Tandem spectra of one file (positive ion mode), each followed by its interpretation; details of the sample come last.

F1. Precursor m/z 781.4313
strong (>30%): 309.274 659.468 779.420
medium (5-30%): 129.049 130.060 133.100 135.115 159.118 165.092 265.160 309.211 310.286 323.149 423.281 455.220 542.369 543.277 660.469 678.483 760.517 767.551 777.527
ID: Ion formula probably C39H66NaO14+. Another ion of the same compound would help confirm this. RT 459 s.

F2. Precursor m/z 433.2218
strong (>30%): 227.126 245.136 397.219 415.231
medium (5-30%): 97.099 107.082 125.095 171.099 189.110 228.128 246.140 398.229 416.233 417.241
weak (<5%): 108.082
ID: Ion formula probably C24H33O7+. This spectrum alone may not be enough to confirm it. RT 258 s.

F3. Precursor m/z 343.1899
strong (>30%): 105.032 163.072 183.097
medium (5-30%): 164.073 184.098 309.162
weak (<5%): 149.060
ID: Ion formula probably C21H27O4+. Much of the strong signal is not assigned to this ion. RT 81 s.

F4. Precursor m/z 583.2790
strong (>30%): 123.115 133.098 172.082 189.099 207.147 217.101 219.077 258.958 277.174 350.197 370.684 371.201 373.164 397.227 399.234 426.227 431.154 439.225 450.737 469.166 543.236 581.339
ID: Ion formula probably C38H40NaO4+. Another ion of the same compound would help confirm this. RT 333 s.

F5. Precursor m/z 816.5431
strong (>30%): 111.042 [C6H7O2+] 129.053 [C6H9O3+] 183.101 [C10H15O3+] 255.191 [C15H27O3+] 327.256 365.140 401.212 473.313 [C25H45O8+] 549.349 673.415 [C35H61O12+] 674.409 [C34H60NO12+] 799.550 800.568
medium (5-30%): 201.111 [C10H17O4+] 337.089 [C16H17O8+] 437.785 455.307 474.322 527.352 [C29H51O8+] 545.382 656.412 [C31H62NO13+] 813.632
ID: Ion formula probably C43H78NO13+. A better scan would help confirm this. RT 549 s.

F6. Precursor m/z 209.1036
strong (>30%): 105.032 [C7H5O+] 149.058
medium (5-30%): 91.051 [C2H7N2O2+] 93.070 [C7H9+] 99.043 [C5H7O2+] 106.034 107.083 109.102 112.088 124.039 [C6H6NO2+ (C3H7N3 lost)] 133.097 135.043 145.012 145.055 147.134 149.125 151.111 153.093 163.115 181.080 189.123 195.061
ID: Ion formula probably C9H13N4O2+. RT 210 s.

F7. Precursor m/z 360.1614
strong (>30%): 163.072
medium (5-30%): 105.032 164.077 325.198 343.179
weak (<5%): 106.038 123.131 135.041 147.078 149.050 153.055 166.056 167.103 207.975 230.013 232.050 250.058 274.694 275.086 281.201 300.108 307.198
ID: Ion formula probably C16H26NO8+. A better scan would help confirm this. Much of the strong signal is not assigned to this ion. RT 264 s.

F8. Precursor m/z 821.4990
strong (>30%): 365.133 366.138 495.289 696.406 818.602
medium (5-30%): 112.086 173.148 193.117 [C10H18NaO2+] 209.080 [C11H13O4+] 231.200 268.128 337.098 367.141 369.159 496.347 497.305 529.270 [C28H42NaO8+] 541.384 631.501 [C41H68NaO3+] 695.394 817.580 819.616
ID: Likely formula C43H74O13 ([M+Na]+, ion C43H74NaO13+). Another ion of the same compound would help confirm this. RT 546 s.

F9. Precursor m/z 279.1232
strong (>30%): 211.074 [C14H11O2+ (CH8O3 lost)] 225.086 237.090
medium (5-30%): 105.032 [C7H5O+] 123.043 [C7H7O2+] 128.061 129.068 [C10H9+] 131.048 [C9H7O+] 133.066 [C9H9O+] 156.060 167.072 171.079 [C12H11O+] 186.062 199.075 [C13H11O2+ (C2H8O3 lost)] 212.079 219.078 224.080 233.093 234.080 251.101 258.082 267.082
ID: Ion formula probably C15H19O5+. RT 161 s.

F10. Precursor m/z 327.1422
strong (>30%): 137.058 163.131 [C8H19O3+]
medium (5-30%): 103.051 107.068 [C4H11O3+] 115.052 122.034 133.064 [C9H9O+] 145.063 151.073 163.074 295.130 325.196
weak (<5%): 101.095 [C6H13O+] 121.064 [C8H9O+] 131.047 138.059 164.077 164.135 177.082 185.110 189.088 263.104
ID: Ion formula probably C14H24NaO7+. This spectrum alone may not be enough to confirm it. RT 176 s.

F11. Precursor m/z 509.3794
strong (>30%): 133.085 177.110 327.199
medium (5-30%): 117.091 [C6H13O2+] 128.154 134.089 169.191 178.113 183.209 [C13H27+] 221.135 [C10H21O5+] 222.139 239.031 239.145 [C10H23O6+] 271.261 [C17H35O2+] 277.132 283.170 309.875 315.285 [C19H39O3+] 328.203 361.789 377.309 465.375
ID: Ion formula probably C30H53O6+. A better scan would help confirm this. RT 414 s.

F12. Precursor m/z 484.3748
strong (>30%): 211.130
medium (5-30%): 93.066 99.049 129.092 [C7H13O2+] 133.099 141.113 142.082 [C5H13NNaO2+] 149.108 150.808 158.101 174.130 177.124 185.033 193.121 [C12H17O2+] 194.121 212.134 227.038 231.034 283.176 366.135 400.293 465.388
ID: Ion formula probably C29H51NNaO3+. Another ion of the same compound would help confirm this. RT 507 s.

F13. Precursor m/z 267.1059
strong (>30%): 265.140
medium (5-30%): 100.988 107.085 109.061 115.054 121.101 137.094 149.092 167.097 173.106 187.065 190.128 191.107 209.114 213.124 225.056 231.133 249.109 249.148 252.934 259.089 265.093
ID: Ion formula probably C11H15N4O4+. This spectrum alone may not be enough to confirm it. RT 188 s.

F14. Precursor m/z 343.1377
strong (>30%): 105.031 [C7H5O+] 163.074 [C10H11O2+]
medium (5-30%): 106.037 115.071 164.074 177.112 [C8H17O4+] 223.131 [C13H19O3+] 240.229 341.267
ID: Likely formula C16H22O8 ([M+H]+, ion C16H23O8+). A better scan would help confirm this. RT 529 s.

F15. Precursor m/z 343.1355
strong (>30%): 105.031 [C7H5O+] 163.074 [C10H11O2+]
medium (5-30%): 164.075
weak (<5%): 165.074 [C6H13O5+] 290.970 341.232
ID: Ion formula probably C16H23O8+. RT 48 s.
Candidates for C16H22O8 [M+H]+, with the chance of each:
O=C(OCCCOC1OC(CO)C(O)C(O)C1O)c1ccccc1 (in silico): 10%
not listed: 90%

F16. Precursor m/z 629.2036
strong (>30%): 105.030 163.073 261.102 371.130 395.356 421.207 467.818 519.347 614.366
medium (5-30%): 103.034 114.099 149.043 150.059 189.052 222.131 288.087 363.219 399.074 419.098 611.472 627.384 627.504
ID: Ion formula probably C26H38NaO16+. Another ion of the same compound would help confirm this. RT 419 s.

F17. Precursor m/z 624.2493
strong (>30%): 163.073 [C10H11O2+]
medium (5-30%): 105.031 [C7H5O+] 106.033 133.082 136.115 164.074 171.110 188.105 [C12H14NO+] 210.120 221.113 [C13H17O3+] 243.081 [C18H11O+] 244.152 [C12H22NO4+] 261.113 [C15H17O4+] 276.163 286.281 312.112 395.365 427.174 523.360 563.410 612.421 622.386
ID: Ion formula probably C26H42NO16+. A better scan would help confirm this. RT 423 s.

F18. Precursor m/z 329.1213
strong (>30%): 149.058 [C9H9O2+] 163.075 [C10H11O2+]
medium (5-30%): 105.033 [C7H5O+] 106.033 119.048 [C8H7O+] 137.091 150.059 154.122 164.076 168.004 205.123 [C13H17O2+] 207.133 208.132 227.898 233.048 238.150 275.070 275.172 285.280 296.219 299.035 299.234
ID: Likely formula C16H16N4O4 ([M+H]+, ion C16H17N4O4+). A better scan would help confirm this. RT 341 s.

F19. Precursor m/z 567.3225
strong (>30%): 133.083 371.225 [C16H35O9+] 553.428
medium (5-30%): 117.089 [C6H13O2+] 122.105 134.081 177.109 [C8H17O4+] 221.135 251.125 265.161 271.261 [C17H35O2+] 283.171 309.196 315.285 [C19H39O3+] 316.292 327.201 [C14H31O8+] 337.105 [C11H22NaO10+] 353.212 [C16H33O8+] 372.225 547.367 554.431 565.767
ID: Ion formula probably C25H52NaO10S+. A better scan would help confirm this. RT 418 s.
Candidates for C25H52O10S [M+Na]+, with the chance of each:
CCCCCCCCCCCCCOCCOCCOCCOCCOCCOCCOS(=O)(=O)O: 34%
not listed: 66%

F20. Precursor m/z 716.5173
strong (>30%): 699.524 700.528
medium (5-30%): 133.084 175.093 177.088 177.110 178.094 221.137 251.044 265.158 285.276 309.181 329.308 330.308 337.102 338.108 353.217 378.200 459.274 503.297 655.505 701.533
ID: Ion formula probably C35H74NO13+. RT 435 s.

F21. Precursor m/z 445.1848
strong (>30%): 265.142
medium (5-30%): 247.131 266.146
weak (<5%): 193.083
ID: Ion formula probably C22H30NaO8+. A better scan would help confirm this. RT 149 s.

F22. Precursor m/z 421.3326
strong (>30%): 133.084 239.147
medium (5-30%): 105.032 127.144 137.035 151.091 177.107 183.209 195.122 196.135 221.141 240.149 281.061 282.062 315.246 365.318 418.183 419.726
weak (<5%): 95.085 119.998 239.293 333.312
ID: Ion formula probably C26H45O4+. A better scan would help confirm this. Much of the strong signal is not assigned to this ion. RT 416 s.

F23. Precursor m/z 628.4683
strong (>30%): 611.471 612.473
medium (5-30%): 133.085 177.111 221.138 265.161 [C16H25OS+] 285.281 286.278 309.184 327.200 329.305 [C20H41O3+] 353.219 415.253 [C22H39O5S+] 523.420 613.475
weak (<5%): 89.061 131.071 222.137 330.310 416.249 [C21H38NO5S+] 614.485 625.393
ID: Ion formula probably C34H66N3O5S+. RT 437 s.
Candidates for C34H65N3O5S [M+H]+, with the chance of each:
Squalamine, CC(C)C(CCC(C)C1CCC2C3C(O)CC4CC(NCCCNCCCCN)CCC4(C)C3CCC12C)OS(=O)(=O)O: 36%
not listed: 64%

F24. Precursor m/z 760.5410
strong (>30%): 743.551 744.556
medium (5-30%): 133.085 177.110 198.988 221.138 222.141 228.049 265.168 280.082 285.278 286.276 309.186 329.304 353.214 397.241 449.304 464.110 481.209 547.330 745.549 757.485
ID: Ion formula probably C37H78NO14+. RT 434 s.

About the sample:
Species: Homo sapiens
Instrument: maXis
Study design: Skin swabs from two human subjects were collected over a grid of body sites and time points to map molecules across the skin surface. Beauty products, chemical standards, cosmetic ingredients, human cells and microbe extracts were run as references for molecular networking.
Material: skin swab
Data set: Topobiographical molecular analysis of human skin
